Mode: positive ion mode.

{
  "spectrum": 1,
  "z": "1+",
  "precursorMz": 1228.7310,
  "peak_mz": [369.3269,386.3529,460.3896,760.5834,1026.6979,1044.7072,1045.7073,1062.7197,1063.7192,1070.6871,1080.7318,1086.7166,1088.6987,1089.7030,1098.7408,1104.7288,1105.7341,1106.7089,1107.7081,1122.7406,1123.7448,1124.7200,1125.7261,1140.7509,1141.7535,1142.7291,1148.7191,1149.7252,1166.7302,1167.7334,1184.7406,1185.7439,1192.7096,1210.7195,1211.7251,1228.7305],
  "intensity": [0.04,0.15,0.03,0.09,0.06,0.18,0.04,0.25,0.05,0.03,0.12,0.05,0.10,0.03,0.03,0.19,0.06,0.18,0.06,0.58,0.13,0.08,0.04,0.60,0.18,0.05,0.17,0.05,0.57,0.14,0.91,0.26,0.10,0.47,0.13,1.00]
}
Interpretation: Tentatively Niphimycin E, CNC(=N)NCCCC=CCCCC(C)CC(C)C1OC(=O)C(C)C(O)C=CC(C)C(O)CC(O)C(C)C(O)CCC(C)C(OC(=O)CC(=O)O)CC2(O)OC(CC(OC(=O)CC(=O)O)CC(O)CC(O)C(C)C(O)C=CC=CC1C)CC(O)C2O or a related isomer (C62H105N3O21, [M+H]+). Likely class: Carboxylic acids and derivatives. (p = 0.51). Observed at 413 s.
Chance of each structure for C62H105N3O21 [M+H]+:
- 19-O-malonylniphimycin, CNC(=N)NCCCC=CCCCC(C)CC(C)C1OC(=O)C(C)C(O)C=CC(C)C(O)CC(O)C(C)C(O)CCC(C)C(O)CC2(O)OC(CC(OC(=O)CC(=O)O)CC(O)CC(O)C(C)C(O)C=CC=CC1C)CC(OC(=O)CC(=O)O)C2O 0.16
- Niphimycin D, CN=C(N)NCCCC=CCCCC(C)CC(C)C1OC(=O)C(C)C(O)C=CC(C)C(O)CC(O)C(C)C(O)CCC(C)C(O)CC2(O)OC(CC(O)CC(OC(=O)CC(=O)O)CC(O)C(C)C(O)C=CC=CC1C)CC(OC(=O)CC(=O)O)C2O 0.09
- Niphimycin E, CNC(=N)NCCCC=CCCCC(C)CC(C)C1OC(=O)C(C)C(O)C=CC(C)C(O)CC(O)C(C)C(O)CCC(C)C(OC(=O)CC(=O)O)CC2(O)OC(CC(OC(=O)CC(=O)O)CC(O)CC(O)C(C)C(O)C=CC=CC1C)CC(O)C2O 0.04
- CNC(=N)NCCCC=CCCCC(C)CC(C)C1OC(=O)C(C)C(O)C=CC(C)C(O)CC(O)C(C)C(O)CCC(C)C(O)CC2(O)OC(CC(OC(=O)CC(=O)O)CC(O)CC(O)C(C)C(O)C=CC=CC1C)CC(O)C2OC(=O)CC(=O)O 0.03
- none of these 0.68
Annotated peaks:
- 369.3269: C25H41N2+
- 386.3529: C25H44N3+
- 760.5834: C44H78N3O7+
- 1026.6979: C58H96N3O12+
- 1062.7197: C58H100N3O14+
- 1080.7318: C58H102N3O15+
- 1088.6987: C59H98N3O15+
- 1104.7288: C60H102N3O15+
- 1106.7089: C59H100N3O16+
- 1122.7406: C60H104N3O16+
- 1124.7200: C59H102N3O17+
- 1140.7509: C60H106N3O17+
- 1142.7291: C59H104N3O18+
- 1148.7191: C61H102N3O17+
- 1166.7302: C61H104N3O18+
- 1184.7406: C61H106N3O19+
- 1192.7096: C62H102N3O19+
- 1210.7195: C62H104N3O20+
- 1228.7305: C62H106N3O21+ precursor

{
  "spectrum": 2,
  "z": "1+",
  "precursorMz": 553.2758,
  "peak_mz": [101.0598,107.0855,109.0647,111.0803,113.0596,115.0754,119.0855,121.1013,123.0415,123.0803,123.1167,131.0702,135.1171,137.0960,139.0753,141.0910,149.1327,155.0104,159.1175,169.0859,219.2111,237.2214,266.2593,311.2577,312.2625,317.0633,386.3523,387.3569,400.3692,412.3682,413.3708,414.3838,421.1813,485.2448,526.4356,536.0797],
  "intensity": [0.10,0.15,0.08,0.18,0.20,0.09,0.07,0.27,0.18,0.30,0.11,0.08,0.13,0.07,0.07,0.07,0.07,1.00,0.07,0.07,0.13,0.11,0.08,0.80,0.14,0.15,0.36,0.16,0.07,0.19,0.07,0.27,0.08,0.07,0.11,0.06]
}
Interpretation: The ion is C27H41N2O10+. This scan alone may not settle the call. Observed at 414 s.

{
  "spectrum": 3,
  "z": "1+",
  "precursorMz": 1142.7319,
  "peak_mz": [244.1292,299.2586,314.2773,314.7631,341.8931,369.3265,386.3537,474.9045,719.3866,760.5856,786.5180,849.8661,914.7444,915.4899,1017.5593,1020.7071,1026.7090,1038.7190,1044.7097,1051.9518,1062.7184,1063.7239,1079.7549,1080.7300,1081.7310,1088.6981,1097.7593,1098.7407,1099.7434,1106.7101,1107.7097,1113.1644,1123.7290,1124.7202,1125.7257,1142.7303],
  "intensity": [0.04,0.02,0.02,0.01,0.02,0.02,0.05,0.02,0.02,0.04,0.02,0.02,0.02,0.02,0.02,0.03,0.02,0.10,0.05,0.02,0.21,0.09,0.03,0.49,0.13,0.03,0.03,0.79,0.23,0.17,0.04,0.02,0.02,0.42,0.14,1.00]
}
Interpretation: Tentatively Niphimycin, CNC(=N)NCCCC=CCCCC(C)CC(C)C1OC(=O)C(C)C(O)C=CC(C)C(O)CC(O)C(C)C(O)CCC(C)C(O)CC2(O)OC(CC(OC(=O)CC(=O)O)CC(O)CC(O)C(C)C(O)C=CC=CC1C)CC(O)C2O or a related isomer (C59H103N3O18, [M+H]+). Likely class: Macrolides and analogues. (p = 0.52). Observed at 417 s.
Chance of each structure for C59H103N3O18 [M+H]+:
- Niphimycin, CNC(=N)NCCCC=CCCCC(C)CC(C)C1OC(=O)C(C)C(O)C=CC(C)C(O)CC(O)C(C)C(O)CCC(C)C(O)CC2(O)OC(CC(OC(=O)CC(=O)O)CC(O)CC(O)C(C)C(O)C=CC=CC1C)CC(O)C2O 0.25
- Scopafungin, CC(CCCC=CCCCN(C)C(=N)N)CC(C)C1OC(=O)C(C)C(O)C=CC(C)C(O)C(C)C(O)C(C)C(O)CCCC(O)CC2(O)OC(CC(OC(=O)CC(=O)O)CC(O)CC(O)C(C)C(O)C=CC=CC1C)CC(O)C2O 0.21
- niphimycin C, CN=C(N)NCCCC=CCCCC(C)CC(C)C1OC(=O)C(C)C(O)C=CC(C)C(O)CC(O)C(C)C(O)CCC(C)C(O)CC2(O)OC(CC(O)CC(OC(=O)CC(=O)O)CC(O)C(C)C(O)C=CC=CC1C)CC(O)C2O 0.11
- none of these 0.43
Annotated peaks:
- 244.1292: C10H18N3O4+
- 386.3537: C25H44N3+
- 760.5856: C44H78N3O7+
- 1038.7190: C56H100N3O14+
- 1044.7097: C58H98N3O13+
- 1062.7184: C58H100N3O14+
- 1080.7300: C58H102N3O15+
- 1098.7407: C58H104N3O16+
- 1106.7101: C59H100N3O16+
- 1124.7202: C59H102N3O17+
- 1142.7303: C59H104N3O18+ precursor

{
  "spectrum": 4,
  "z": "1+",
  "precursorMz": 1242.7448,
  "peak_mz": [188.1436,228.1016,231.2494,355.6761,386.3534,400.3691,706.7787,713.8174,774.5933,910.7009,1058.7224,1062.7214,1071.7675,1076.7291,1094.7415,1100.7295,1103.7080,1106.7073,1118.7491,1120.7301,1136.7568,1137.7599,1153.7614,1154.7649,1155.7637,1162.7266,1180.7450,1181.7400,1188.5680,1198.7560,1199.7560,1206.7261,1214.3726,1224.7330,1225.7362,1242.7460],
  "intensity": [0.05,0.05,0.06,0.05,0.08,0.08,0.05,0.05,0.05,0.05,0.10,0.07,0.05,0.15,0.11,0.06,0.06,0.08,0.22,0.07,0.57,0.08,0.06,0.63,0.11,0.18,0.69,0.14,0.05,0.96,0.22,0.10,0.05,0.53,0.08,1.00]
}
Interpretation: Precursor loses H2O to 1224.7330, 2 H2O to 1206.7261, CO2 to 1198.7560. Observed at 412 s.

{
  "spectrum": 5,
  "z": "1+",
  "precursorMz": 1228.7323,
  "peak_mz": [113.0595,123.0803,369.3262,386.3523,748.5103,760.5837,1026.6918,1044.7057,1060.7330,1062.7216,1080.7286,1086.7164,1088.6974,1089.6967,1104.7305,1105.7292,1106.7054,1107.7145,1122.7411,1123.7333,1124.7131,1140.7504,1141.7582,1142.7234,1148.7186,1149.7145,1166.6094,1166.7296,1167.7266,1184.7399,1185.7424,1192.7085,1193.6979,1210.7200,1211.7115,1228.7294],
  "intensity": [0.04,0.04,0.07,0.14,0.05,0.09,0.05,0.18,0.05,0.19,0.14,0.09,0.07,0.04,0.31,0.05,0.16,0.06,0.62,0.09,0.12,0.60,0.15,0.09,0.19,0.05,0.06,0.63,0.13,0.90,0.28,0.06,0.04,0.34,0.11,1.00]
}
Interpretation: Tentatively Niphimycin E, CNC(=N)NCCCC=CCCCC(C)CC(C)C1OC(=O)C(C)C(O)C=CC(C)C(O)CC(O)C(C)C(O)CCC(C)C(OC(=O)CC(=O)O)CC2(O)OC(CC(OC(=O)CC(=O)O)CC(O)CC(O)C(C)C(O)C=CC=CC1C)CC(O)C2O or a related isomer (C62H105N3O21, [M+H]+). Likely class: Carboxylic acids and derivatives. (p = 0.51). Observed at 425 s.
Chance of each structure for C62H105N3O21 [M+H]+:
- 19-O-malonylniphimycin, CNC(=N)NCCCC=CCCCC(C)CC(C)C1OC(=O)C(C)C(O)C=CC(C)C(O)CC(O)C(C)C(O)CCC(C)C(O)CC2(O)OC(CC(OC(=O)CC(=O)O)CC(O)CC(O)C(C)C(O)C=CC=CC1C)CC(OC(=O)CC(=O)O)C2O 0.16
- Niphimycin D, CN=C(N)NCCCC=CCCCC(C)CC(C)C1OC(=O)C(C)C(O)C=CC(C)C(O)CC(O)C(C)C(O)CCC(C)C(O)CC2(O)OC(CC(O)CC(OC(=O)CC(=O)O)CC(O)C(C)C(O)C=CC=CC1C)CC(OC(=O)CC(=O)O)C2O 0.09
- Niphimycin E, CNC(=N)NCCCC=CCCCC(C)CC(C)C1OC(=O)C(C)C(O)C=CC(C)C(O)CC(O)C(C)C(O)CCC(C)C(OC(=O)CC(=O)O)CC2(O)OC(CC(OC(=O)CC(=O)O)CC(O)CC(O)C(C)C(O)C=CC=CC1C)CC(O)C2O 0.04
- CNC(=N)NCCCC=CCCCC(C)CC(C)C1OC(=O)C(C)C(O)C=CC(C)C(O)CC(O)C(C)C(O)CCC(C)C(O)CC2(O)OC(CC(OC(=O)CC(=O)O)CC(O)CC(O)C(C)C(O)C=CC=CC1C)CC(O)C2OC(=O)CC(=O)O 0.03
- none of these 0.68
Annotated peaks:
- 113.0595: C6H9O2+
- 123.0803: C8H11O+
- 369.3262: C25H41N2+
- 386.3523: C25H44N3+
- 748.5103: C41H70N3O9+
- 760.5837: C44H78N3O7+
- 1060.7330: C60H102NO14+
- 1080.7286: C58H102N3O15+
- 1104.7305: C60H102N3O15+
- 1122.7411: C60H104N3O16+
- 1124.7131: C60H102NO18+
- 1140.7504: C60H106N3O17+
- 1142.7234: C60H104NO19+
- 1148.7186: C61H102N3O17+
- 1166.7296: C61H104N3O18+
- 1184.7399: C61H106N3O19+
- 1192.7085: C62H102N3O19+
- 1193.6979: C62H101N2O20+
- 1210.7200: C62H104N3O20+
- 1228.7294: C62H106N3O21+ precursor

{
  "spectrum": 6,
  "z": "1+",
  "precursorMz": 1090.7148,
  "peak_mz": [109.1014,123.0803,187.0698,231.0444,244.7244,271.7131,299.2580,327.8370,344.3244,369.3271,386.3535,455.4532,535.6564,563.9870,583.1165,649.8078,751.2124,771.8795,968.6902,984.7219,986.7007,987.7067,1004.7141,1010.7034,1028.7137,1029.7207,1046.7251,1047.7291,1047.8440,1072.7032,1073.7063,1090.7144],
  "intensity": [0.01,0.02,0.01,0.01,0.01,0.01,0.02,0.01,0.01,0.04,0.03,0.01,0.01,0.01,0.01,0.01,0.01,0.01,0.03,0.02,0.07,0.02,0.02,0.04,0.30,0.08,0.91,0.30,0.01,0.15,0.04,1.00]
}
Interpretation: Precursor loses H2O to 1072.7032, CO2 to 1046.7251. Observed at 418 s.

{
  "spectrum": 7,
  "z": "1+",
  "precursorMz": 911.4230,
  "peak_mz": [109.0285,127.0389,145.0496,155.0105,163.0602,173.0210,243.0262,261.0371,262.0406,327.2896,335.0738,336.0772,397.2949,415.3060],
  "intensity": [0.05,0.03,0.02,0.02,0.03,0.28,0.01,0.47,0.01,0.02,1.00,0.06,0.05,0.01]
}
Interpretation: Tentative composition C38H72O22P+. (p = 0.68). Observed at 424 s.
Chance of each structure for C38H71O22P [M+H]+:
- LPIM2(17:0/0:0), CCCCCCCCCCCCCCCCC(=O)OCC(O)COP(=O)(O)OC1C(OC2OC(CO)C(O)C(O)C2O)C(O)C(O)C(O)C1OC1OC(CO)C(O)C(O)C1O 0.44
- none of these 0.56
Annotated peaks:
- 109.0285: C6H5O2+
- 173.0210: C3H10O6P+
- 261.0371: C6H14O9P+
- 335.0738: C9H20O11P+
- 397.2949: C23H41O5+

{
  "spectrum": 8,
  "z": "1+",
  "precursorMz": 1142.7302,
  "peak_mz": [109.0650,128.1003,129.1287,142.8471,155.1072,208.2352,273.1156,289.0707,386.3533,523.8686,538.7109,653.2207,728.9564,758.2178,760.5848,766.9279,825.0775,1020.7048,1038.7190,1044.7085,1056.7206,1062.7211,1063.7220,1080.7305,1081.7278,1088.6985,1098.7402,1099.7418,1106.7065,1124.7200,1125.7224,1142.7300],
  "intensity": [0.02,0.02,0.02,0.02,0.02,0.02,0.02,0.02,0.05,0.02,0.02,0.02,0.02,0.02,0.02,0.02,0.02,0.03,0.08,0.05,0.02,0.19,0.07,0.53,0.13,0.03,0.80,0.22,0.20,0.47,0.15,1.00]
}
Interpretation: Tentatively Niphimycin, CNC(=N)NCCCC=CCCCC(C)CC(C)C1OC(=O)C(C)C(O)C=CC(C)C(O)CC(O)C(C)C(O)CCC(C)C(O)CC2(O)OC(CC(OC(=O)CC(=O)O)CC(O)CC(O)C(C)C(O)C=CC=CC1C)CC(O)C2O or a related isomer (C59H103N3O18, [M+H]+). Likely class: Macrolides and analogues. (p = 0.52). Observed at 423 s.
Chance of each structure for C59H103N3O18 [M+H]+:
- Niphimycin, CNC(=N)NCCCC=CCCCC(C)CC(C)C1OC(=O)C(C)C(O)C=CC(C)C(O)CC(O)C(C)C(O)CCC(C)C(O)CC2(O)OC(CC(OC(=O)CC(=O)O)CC(O)CC(O)C(C)C(O)C=CC=CC1C)CC(O)C2O 0.25
- Scopafungin, CC(CCCC=CCCCN(C)C(=N)N)CC(C)C1OC(=O)C(C)C(O)C=CC(C)C(O)C(C)C(O)C(C)C(O)CCCC(O)CC2(O)OC(CC(OC(=O)CC(=O)O)CC(O)CC(O)C(C)C(O)C=CC=CC1C)CC(O)C2O 0.21
- niphimycin C, CN=C(N)NCCCC=CCCCC(C)CC(C)C1OC(=O)C(C)C(O)C=CC(C)C(O)CC(O)C(C)C(O)CCC(C)C(O)CC2(O)OC(CC(O)CC(OC(=O)CC(=O)O)CC(O)C(C)C(O)C=CC=CC1C)CC(O)C2O 0.11
- none of these 0.43
Annotated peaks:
- 386.3533: C25H44N3+
- 1038.7190: C56H100N3O14+
- 1044.7085: C58H98N3O13+
- 1062.7211: C58H100N3O14+
- 1080.7305: C58H102N3O15+
- 1098.7402: C58H104N3O16+
- 1106.7065: C59H100N3O16+
- 1124.7200: C59H102N3O17+
- 1142.7300: C59H104N3O18+ precursor

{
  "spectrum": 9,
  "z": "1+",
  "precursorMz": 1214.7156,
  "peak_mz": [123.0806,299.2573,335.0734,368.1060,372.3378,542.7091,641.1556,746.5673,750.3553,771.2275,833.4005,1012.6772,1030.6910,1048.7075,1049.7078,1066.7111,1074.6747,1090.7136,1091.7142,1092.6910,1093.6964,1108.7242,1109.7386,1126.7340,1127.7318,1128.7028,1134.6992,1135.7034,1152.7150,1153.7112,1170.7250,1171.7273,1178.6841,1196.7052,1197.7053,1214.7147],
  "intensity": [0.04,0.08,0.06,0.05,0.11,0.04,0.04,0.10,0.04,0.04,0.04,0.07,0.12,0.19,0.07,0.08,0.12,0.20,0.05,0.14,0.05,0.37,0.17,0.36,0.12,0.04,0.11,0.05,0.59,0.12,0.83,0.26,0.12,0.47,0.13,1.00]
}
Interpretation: Tentatively Malonylniphimycin, CNC(=N)NCCCC=CCCCC(C)CC(C)C1OC(=O)C(C)C(O)C=CC(C)C(O)CC(O)C(C)C(O)CCC(C)C(O)CC2(O)OC(CC(OC(=O)CC(=O)O)CC(O)CC(O)CC(O)C=CC=CC1C)CC(OC(=O)CC(=O)O)C2O or a related isomer (C61H103N3O21, [M+H]+). Likely class: Carboxylic acids and derivatives. (p = 0.52). Observed at 411 s.
Chance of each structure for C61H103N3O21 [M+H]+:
- Malonylniphimycin, CNC(=N)NCCCC=CCCCC(C)CC(C)C1OC(=O)C(C)C(O)C=CC(C)C(O)CC(O)C(C)C(O)CCC(C)C(O)CC2(O)OC(CC(OC(=O)CC(=O)O)CC(O)CC(O)CC(O)C=CC=CC1C)CC(OC(=O)CC(=O)O)C2O 0.18
- none of these 0.82
Annotated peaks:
- 123.0806: C8H11O+
- 299.2573: C18H35O3+
- 372.3378: C24H42N3+
- 746.5673: C43H76N3O7+
- 750.3553: C34H56NO17+
- 833.4005: C36H65O21+
- 1090.7136: C59H100N3O15+
- 1108.7242: C59H102N3O16+
- 1126.7340: C59H104N3O17+
- 1134.6992: C57H102N2O20+•
- 1152.7150: C60H102N3O18+
- 1170.7250: C60H104N3O19+
- 1196.7052: C61H102N3O20+
- 1214.7147: C61H104N3O21+ precursor

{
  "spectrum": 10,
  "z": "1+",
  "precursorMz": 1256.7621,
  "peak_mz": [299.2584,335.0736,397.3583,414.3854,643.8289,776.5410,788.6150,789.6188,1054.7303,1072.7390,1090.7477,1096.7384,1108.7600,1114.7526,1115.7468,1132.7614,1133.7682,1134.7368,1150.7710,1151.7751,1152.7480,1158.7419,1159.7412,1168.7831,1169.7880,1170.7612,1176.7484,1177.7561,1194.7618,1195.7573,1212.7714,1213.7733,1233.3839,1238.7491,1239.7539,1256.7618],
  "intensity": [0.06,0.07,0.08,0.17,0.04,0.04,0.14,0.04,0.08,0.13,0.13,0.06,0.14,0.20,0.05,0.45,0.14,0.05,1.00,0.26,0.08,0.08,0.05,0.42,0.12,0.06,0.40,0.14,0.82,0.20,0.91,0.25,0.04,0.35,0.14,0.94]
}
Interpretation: Precursor loses H2O to 1238.7491, CO2 to 1212.7714. Observed at 413 s.

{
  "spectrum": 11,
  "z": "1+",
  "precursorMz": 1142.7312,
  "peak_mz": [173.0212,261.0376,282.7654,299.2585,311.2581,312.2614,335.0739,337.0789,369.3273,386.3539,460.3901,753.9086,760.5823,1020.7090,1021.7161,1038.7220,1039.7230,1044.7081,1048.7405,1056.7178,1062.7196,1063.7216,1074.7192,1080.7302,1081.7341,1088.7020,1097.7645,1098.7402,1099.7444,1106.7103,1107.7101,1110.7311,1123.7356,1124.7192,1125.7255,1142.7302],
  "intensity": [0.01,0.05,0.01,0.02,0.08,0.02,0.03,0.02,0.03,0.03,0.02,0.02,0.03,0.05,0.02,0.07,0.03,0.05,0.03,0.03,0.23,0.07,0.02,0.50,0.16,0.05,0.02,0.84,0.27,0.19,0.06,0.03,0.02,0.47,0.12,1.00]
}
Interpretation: Tentatively Niphimycin, CNC(=N)NCCCC=CCCCC(C)CC(C)C1OC(=O)C(C)C(O)C=CC(C)C(O)CC(O)C(C)C(O)CCC(C)C(O)CC2(O)OC(CC(OC(=O)CC(=O)O)CC(O)CC(O)C(C)C(O)C=CC=CC1C)CC(O)C2O or a related isomer (C59H103N3O18, [M+H]+). Likely class: Macrolides and analogues. (p = 0.52). Observed at 412 s.
Chance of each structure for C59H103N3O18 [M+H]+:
- Niphimycin, CNC(=N)NCCCC=CCCCC(C)CC(C)C1OC(=O)C(C)C(O)C=CC(C)C(O)CC(O)C(C)C(O)CCC(C)C(O)CC2(O)OC(CC(OC(=O)CC(=O)O)CC(O)CC(O)C(C)C(O)C=CC=CC1C)CC(O)C2O 0.25
- Scopafungin, CC(CCCC=CCCCN(C)C(=N)N)CC(C)C1OC(=O)C(C)C(O)C=CC(C)C(O)C(C)C(O)C(C)C(O)CCCC(O)CC2(O)OC(CC(OC(=O)CC(=O)O)CC(O)CC(O)C(C)C(O)C=CC=CC1C)CC(O)C2O 0.21
- niphimycin C, CN=C(N)NCCCC=CCCCC(C)CC(C)C1OC(=O)C(C)C(O)C=CC(C)C(O)CC(O)C(C)C(O)CCC(C)C(O)CC2(O)OC(CC(O)CC(OC(=O)CC(=O)O)CC(O)C(C)C(O)C=CC=CC1C)CC(O)C2O 0.11
- none of these 0.43
Annotated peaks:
- 311.2581: C19H35O3+
- 386.3539: C25H44N3+
- 1020.7090: C56H98N3O13+
- 1038.7220: C56H100N3O14+
- 1044.7081: C58H98N3O13+
- 1062.7196: C58H100N3O14+
- 1080.7302: C58H102N3O15+
- 1088.7020: C59H98N3O15+
- 1098.7402: C58H104N3O16+
- 1106.7103: C59H100N3O16+
- 1124.7192: C59H102N3O17+
- 1142.7302: C59H104N3O18+ precursor

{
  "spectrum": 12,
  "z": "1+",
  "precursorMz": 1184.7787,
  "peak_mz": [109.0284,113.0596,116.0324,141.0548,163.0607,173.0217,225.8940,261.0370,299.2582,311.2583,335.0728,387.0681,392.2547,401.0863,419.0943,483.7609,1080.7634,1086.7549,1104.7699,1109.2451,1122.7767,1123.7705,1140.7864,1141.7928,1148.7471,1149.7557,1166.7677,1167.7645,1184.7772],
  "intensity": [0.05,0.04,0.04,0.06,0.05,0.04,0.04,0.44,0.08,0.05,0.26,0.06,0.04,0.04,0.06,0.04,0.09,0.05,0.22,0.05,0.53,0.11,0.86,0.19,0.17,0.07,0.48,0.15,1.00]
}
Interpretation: Precursor loses H2O to 1166.7677, CO2 to 1140.7864. Small ions: 141.0548 C7H9O3+, 109.0284 C6H5O2+. Observed at 418 s.

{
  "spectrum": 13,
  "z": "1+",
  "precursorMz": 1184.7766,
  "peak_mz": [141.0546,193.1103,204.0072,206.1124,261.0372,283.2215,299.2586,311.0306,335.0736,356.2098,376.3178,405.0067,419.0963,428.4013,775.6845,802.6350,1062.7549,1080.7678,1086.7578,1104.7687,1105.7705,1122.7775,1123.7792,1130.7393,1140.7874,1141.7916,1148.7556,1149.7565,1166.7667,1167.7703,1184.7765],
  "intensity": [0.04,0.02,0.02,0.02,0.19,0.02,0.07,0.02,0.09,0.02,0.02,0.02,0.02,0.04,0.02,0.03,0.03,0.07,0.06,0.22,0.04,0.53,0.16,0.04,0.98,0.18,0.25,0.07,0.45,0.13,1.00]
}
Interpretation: Precursor loses H2O to 1166.7667, 2 H2O to 1148.7556, CO2 to 1140.7874. Observed at 417 s.

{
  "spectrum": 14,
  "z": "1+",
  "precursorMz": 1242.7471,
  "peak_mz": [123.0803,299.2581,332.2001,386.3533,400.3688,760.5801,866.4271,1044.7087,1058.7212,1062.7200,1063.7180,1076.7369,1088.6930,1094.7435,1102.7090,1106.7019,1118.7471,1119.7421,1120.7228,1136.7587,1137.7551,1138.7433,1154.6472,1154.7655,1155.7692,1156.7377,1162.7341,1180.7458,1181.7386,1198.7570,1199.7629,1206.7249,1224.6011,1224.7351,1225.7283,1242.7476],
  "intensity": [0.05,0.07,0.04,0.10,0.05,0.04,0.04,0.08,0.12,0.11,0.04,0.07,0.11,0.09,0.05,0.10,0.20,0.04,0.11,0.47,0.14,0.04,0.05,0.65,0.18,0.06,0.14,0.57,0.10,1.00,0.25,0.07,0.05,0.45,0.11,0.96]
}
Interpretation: Precursor loses H2O to 1224.7351, CO2 to 1198.7570. Small ions: 123.0803 C8H11O+. Observed at 417 s.

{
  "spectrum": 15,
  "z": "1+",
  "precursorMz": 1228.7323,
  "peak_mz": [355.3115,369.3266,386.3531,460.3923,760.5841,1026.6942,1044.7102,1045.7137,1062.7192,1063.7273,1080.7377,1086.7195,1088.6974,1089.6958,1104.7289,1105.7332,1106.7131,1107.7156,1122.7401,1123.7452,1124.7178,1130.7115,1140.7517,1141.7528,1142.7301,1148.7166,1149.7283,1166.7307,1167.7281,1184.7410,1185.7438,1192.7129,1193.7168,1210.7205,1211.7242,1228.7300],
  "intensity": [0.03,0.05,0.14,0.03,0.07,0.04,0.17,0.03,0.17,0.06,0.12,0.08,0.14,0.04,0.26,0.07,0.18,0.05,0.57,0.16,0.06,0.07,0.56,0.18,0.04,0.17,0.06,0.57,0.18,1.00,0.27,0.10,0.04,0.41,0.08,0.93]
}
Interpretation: Tentatively Niphimycin E, CNC(=N)NCCCC=CCCCC(C)CC(C)C1OC(=O)C(C)C(O)C=CC(C)C(O)CC(O)C(C)C(O)CCC(C)C(OC(=O)CC(=O)O)CC2(O)OC(CC(OC(=O)CC(=O)O)CC(O)CC(O)C(C)C(O)C=CC=CC1C)CC(O)C2O or a related isomer (C62H105N3O21, [M+H]+). Likely class: Carboxylic acids and derivatives. (p = 0.51). Observed at 419 s.
Chance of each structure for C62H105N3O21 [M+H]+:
- 19-O-malonylniphimycin, CNC(=N)NCCCC=CCCCC(C)CC(C)C1OC(=O)C(C)C(O)C=CC(C)C(O)CC(O)C(C)C(O)CCC(C)C(O)CC2(O)OC(CC(OC(=O)CC(=O)O)CC(O)CC(O)C(C)C(O)C=CC=CC1C)CC(OC(=O)CC(=O)O)C2O 0.16
- Niphimycin D, CN=C(N)NCCCC=CCCCC(C)CC(C)C1OC(=O)C(C)C(O)C=CC(C)C(O)CC(O)C(C)C(O)CCC(C)C(O)CC2(O)OC(CC(O)CC(OC(=O)CC(=O)O)CC(O)C(C)C(O)C=CC=CC1C)CC(OC(=O)CC(=O)O)C2O 0.09
- Niphimycin E, CNC(=N)NCCCC=CCCCC(C)CC(C)C1OC(=O)C(C)C(O)C=CC(C)C(O)CC(O)C(C)C(O)CCC(C)C(OC(=O)CC(=O)O)CC2(O)OC(CC(OC(=O)CC(=O)O)CC(O)CC(O)C(C)C(O)C=CC=CC1C)CC(O)C2O 0.04
- CNC(=N)NCCCC=CCCCC(C)CC(C)C1OC(=O)C(C)C(O)C=CC(C)C(O)CC(O)C(C)C(O)CCC(C)C(O)CC2(O)OC(CC(OC(=O)CC(=O)O)CC(O)CC(O)C(C)C(O)C=CC=CC1C)CC(O)C2OC(=O)CC(=O)O 0.03
- none of these 0.68
Annotated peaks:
- 369.3266: C25H41N2+
- 386.3531: C25H44N3+
- 760.5841: C44H78N3O7+
- 1044.7102: C58H98N3O13+
- 1062.7192: C58H100N3O14+
- 1086.7195: C60H100N3O14+
- 1104.7289: C60H102N3O15+
- 1122.7401: C60H104N3O16+
- 1124.7178: C59H102N3O17+
- 1140.7517: C60H106N3O17+
- 1142.7301: C59H104N3O18+
- 1166.7307: C61H104N3O18+
- 1184.7410: C61H106N3O19+
- 1192.7129: C62H102N3O19+
- 1210.7205: C62H104N3O20+
- 1228.7300: C62H106N3O21+ precursor

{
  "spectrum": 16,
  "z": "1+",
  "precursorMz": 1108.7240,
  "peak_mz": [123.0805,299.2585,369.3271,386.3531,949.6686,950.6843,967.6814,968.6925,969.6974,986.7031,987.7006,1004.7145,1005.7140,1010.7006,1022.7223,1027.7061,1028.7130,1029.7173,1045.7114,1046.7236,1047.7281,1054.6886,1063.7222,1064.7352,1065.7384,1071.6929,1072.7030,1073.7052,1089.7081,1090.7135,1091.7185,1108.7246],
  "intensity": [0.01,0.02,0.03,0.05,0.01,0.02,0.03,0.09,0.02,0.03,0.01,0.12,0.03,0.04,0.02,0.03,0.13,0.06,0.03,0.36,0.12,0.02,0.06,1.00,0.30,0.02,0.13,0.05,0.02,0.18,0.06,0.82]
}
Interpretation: Precursor loses H2O to 1090.7135, 2 H2O to 1072.7030, CO2 to 1064.7352. Observed at 416 s.

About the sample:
Acquired on: Q Exactive
Study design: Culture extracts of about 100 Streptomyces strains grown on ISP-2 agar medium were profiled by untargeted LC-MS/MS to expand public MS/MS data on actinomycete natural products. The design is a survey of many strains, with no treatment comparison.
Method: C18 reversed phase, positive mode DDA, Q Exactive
Run type: pooled QC
Dataset: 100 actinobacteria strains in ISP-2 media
